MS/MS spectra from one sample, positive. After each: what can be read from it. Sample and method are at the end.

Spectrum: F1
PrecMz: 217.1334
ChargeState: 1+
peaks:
70.0652,0.079 [C4H8N+]
82.0651,0.016
105.0698,0.010
111.0440,0.012
120.0807,0.040 [C8H10N+]
129.0546,0.007
131.0491,0.007
148.0757,0.033 [C9H10NO+]
150.0775,0.026
155.0702,0.096
160.1119,0.005
162.0773,0.027
172.1120,0.501 [C12H14N+]
173.0807,0.018
173.1153,0.029
177.0222,0.009
189.1385,0.068 [C12H17N2+]
199.0965,0.011
217.1333,1.000 [C13H17N2O+ precursor]
Interpretation: Ion C13H17N2O+, likely [M+H]+ of C13H16N2O; structure open. It comes off at 405 s.
Ranked candidates for C13H16N2O [M+H]+: O=C1NC2CCCN2C1Cc1ccccc1 (in silico) (0.08); O=C1NC(c2ccccc2)CN2CCCC12 (in silico) (0.04); other (0.88)

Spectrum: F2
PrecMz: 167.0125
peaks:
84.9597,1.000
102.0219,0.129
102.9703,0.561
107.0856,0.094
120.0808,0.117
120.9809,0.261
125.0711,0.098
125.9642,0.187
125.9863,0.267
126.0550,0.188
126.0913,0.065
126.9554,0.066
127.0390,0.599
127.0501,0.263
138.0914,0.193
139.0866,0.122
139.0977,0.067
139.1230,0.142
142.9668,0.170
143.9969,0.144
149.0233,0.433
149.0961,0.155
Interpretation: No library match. Formula: undetermined. It comes off at 469 s.

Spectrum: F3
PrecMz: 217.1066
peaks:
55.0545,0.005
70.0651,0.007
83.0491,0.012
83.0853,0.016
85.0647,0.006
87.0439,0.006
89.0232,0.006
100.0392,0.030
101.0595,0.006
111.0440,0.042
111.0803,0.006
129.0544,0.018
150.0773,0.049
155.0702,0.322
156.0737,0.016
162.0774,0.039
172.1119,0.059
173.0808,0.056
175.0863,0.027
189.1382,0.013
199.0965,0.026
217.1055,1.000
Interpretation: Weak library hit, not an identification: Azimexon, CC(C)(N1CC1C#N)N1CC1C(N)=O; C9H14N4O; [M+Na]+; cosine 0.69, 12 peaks. Formula candidates: C10H17O5+ 0.76. Assuming C10H17O5+: peaks explained: 199.0965 C10H15O4+, 173.0808 C8H13O4+, 155.0702 C8H11O3+, 129.0544 C6H9O3+, 111.0440 C6H7O2+, 83.0853 C6H11+. It comes off at 441 s.

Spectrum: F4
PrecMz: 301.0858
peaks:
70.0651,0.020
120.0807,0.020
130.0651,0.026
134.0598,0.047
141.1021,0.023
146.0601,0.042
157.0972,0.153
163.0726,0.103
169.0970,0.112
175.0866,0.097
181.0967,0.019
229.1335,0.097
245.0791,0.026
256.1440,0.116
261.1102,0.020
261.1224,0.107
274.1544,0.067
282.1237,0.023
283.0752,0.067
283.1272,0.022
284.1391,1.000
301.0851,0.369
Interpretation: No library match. Formula: undetermined. By mass alone: 169.0970 C8H13N2O2+, 157.0972 C7H13N2O2+. It comes off at 405 s.

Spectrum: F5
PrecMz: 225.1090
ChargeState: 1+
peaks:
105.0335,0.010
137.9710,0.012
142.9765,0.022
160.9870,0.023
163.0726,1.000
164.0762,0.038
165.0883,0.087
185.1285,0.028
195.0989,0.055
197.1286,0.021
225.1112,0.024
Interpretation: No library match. Formula: undetermined. It comes off at 374 s.

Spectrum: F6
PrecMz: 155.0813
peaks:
70.0652,0.110 [C4H8N+]
71.9519,0.007
72.9371,0.020
82.0651,0.025 [C5H8N+]
90.9477,0.037
99.0916,0.022 [C5H11N2+]
113.9637,0.137
114.0913,0.015
127.0865,0.100 [C6H11N2O+]
131.9751,0.022
155.0828,1.000 [C7H11N2O2+ precursor]
Interpretation: Ion formula C7H11N2O2+; adduct and structure open. Likely class: Carboxylic acids and derivatives. It comes off at 408 s.

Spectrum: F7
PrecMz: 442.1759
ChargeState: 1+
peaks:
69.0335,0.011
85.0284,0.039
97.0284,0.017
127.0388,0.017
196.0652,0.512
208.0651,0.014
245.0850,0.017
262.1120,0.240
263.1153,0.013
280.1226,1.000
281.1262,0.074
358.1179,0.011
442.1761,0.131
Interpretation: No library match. Formula: undetermined. Neutral losses: C6H10O5 to 280.1226, C6H12O6 to 262.1120. It comes off at 422 s.

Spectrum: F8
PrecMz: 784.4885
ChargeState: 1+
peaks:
72.0776,0.012
80.9746,0.012
85.0398,0.013
87.0441,0.233 [C4H7O2+]
89.0596,1.000 [C4H9O2+]
98.9907,0.012
105.0843,0.012
117.0909,0.056 [C6H13O2+]
130.1616,0.012
131.0701,0.030
133.0859,0.586 [C6H13O3+]
175.0962,0.022
177.1123,0.100 [C8H17O4+]
327.9504,0.012
357.1506,0.015
396.7272,0.014
464.1439,0.013
595.0822,0.017
620.6121,0.015
752.6633,0.016
Interpretation: Likely HO-PEG17-OH, OCCOCCOCCOCCOCCOCCOCCOCCOCCOCCOCCOCCOCCOCCOCCOCCOCCO (C34H70O18, [M+NH4]+). Likely class: Organooxygen compounds. It comes off at 338 s.
Ranked candidates for C34H70O18 [M+NH4]+: HO-PEG17-OH, OCCOCCOCCOCCOCCOCCOCCOCCOCCOCCOCCOCCOCCOCCOCCOCCOCCO (0.87); other (0.13)

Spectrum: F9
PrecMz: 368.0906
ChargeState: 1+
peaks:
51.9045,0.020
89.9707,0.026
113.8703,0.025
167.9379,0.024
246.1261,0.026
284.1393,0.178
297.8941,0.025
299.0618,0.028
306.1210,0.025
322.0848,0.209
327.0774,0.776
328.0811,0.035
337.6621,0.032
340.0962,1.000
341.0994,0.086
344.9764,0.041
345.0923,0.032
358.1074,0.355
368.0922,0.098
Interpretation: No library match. Formula: undetermined. Neutral losses: CO to 340.0962, CH2O2 to 322.0848. It comes off at 471 s.

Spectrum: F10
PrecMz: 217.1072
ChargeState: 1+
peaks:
69.0699,0.006
83.0491,0.015 [C5H7O+]
83.0854,0.012
85.0648,0.014 [C5H9O+]
89.0233,0.007
111.0441,0.037 [C6H7O2+]
111.0804,0.013
129.0547,0.022 [C6H9O3+]
149.0123,0.007
150.0775,0.118
155.0703,0.325 [C8H11O3+]
156.0737,0.017
160.0952,0.014
162.0775,0.104
172.1119,0.032
173.0810,0.062 [C8H13O4+]
177.0069,0.018
199.0868,0.012
199.0967,0.030 [C10H15O4+]
217.1057,1.000 [C10H17O5+ precursor]
Interpretation: Best ion formula, uncertain: C10H17O5+. The call may need more than this one scan. It comes off at 385 s.
Ranked candidates: Lactone G (AA-DEG), O=C1CCCCC(=O)OCCOCCO1 as [M+H]+ (0.19); bis(2-hydroxyethyl) hexanedioate, O=C(CCCCC(=O)OCCO)OCCO as [M+H-H2O]+ (0.08); other (0.73)

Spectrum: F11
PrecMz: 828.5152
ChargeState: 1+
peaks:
73.0647,0.013
87.0440,0.209 [C4H7O2+]
89.0596,1.000 [C4H9O2+]
90.0630,0.015
113.8673,0.012
117.0909,0.026
131.0703,0.078 [C6H11O3+]
133.0858,0.723 [C6H13O3+]
175.0965,0.052 [C8H15O4+]
177.1121,0.118 [C8H17O4+]
221.1386,0.013
225.0437,0.012
268.7805,0.011
273.7664,0.012
278.2883,0.012
319.8182,0.014
381.8252,0.012
400.8602,0.013
463.3143,0.014
483.1320,0.012
642.4167,0.013
727.6115,0.014
Interpretation: [M+NH4]+ of C36H74O19; best candidate, uncertain: OCCOCCOCCOCCOCCOCCOCCOCCOCCOCCOCCOCCOCCOCCOCCOCCOCCOCCO. Likely class: Organooxygen compounds. It comes off at 353 s.
Ranked candidates for C36H74O19 [M+NH4]+: OCCOCCOCCOCCOCCOCCOCCOCCOCCOCCOCCOCCOCCOCCOCCOCCOCCOCCO (0.70); other (0.30)

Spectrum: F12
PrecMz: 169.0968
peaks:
70.0652,0.244 [C4H8N+ pyrrolinium (proline/pyrrolidine immonium)]
72.0443,0.008
98.0601,0.024 [C5H8NO+]
124.0755,0.008
124.1120,0.023
128.9507,0.091
141.1022,0.036 [C7H13N2O+]
141.1385,0.016
146.9614,0.015
152.0705,0.012 [C8H10NO2+]
169.0970,1.000 [C8H13N2O2+ precursor]
Interpretation: Likely Cyclo(-Ala-Pro), CC1N=C(O)C2CCCN2C1=O (C8H12N2O2, [M+H]+). Likely class: Carboxylic acids and derivatives. It comes off at 318 s.
Ranked candidates for C8H12N2O2 [M+H]+: Cyclo(-Ala-Pro), CC1N=C(O)C2CCCN2C1=O (0.72); other (0.28)

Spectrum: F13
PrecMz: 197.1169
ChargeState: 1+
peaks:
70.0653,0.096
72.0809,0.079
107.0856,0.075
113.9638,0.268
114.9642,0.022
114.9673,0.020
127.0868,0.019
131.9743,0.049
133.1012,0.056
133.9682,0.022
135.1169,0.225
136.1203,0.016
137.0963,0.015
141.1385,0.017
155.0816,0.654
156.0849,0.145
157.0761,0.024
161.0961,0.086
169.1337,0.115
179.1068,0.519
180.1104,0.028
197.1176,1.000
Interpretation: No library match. Formula: undetermined. Neutral losses: H2O to 179.1068, 2 H2O to 161.0961. By mass alone: 155.0816 C7H11N2O2+, 135.1169 C10H15+, 133.1012 C10H13+, 107.0856 C8H11+, 72.0809 C4H10N+. It comes off at 491 s.

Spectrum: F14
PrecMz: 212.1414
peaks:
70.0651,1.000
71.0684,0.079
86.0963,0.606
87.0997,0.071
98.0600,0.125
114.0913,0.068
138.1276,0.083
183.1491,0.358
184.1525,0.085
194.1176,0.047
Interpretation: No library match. Formula: undetermined. By mass alone: 138.1276 C9H16N+, 86.0963 C5H12N+, 70.0651 C4H8N+. Commonly read as 86.0963 (leucine or isoleucine immonium), 70.0651 (proline immonium), though other structures fit. It comes off at 348 s.

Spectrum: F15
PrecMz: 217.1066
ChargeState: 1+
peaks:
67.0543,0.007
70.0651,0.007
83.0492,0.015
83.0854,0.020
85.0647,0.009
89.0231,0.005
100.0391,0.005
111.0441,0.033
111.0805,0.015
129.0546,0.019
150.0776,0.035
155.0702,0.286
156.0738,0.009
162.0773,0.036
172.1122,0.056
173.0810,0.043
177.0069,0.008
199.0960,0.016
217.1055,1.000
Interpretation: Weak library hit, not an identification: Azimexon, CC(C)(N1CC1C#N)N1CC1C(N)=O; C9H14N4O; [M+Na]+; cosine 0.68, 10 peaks. Formula candidates: C10H17O5+ 0.87. If right, neutral C10H16O5, [M+H]+. Assuming C10H17O5+: peaks explained: 199.0960 C10H15O4+, 173.0810 C8H13O4+, 155.0702 C8H11O3+, 129.0546 C6H9O3+, 111.0805 C7H11O+, 111.0441 C6H7O2+, 83.0854 C6H11+, 83.0492 C5H7O+. It comes off at 465 s.

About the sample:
Organism: Micromonospora chokoriensis
Acquired on: Q Exactive
This injection: medium: A1 agar; extract: Bligh and Dyer extraction, lower layer, methanol reconstituted; method: Q Exactive
Project: Micromonospora DesFerrioxamines
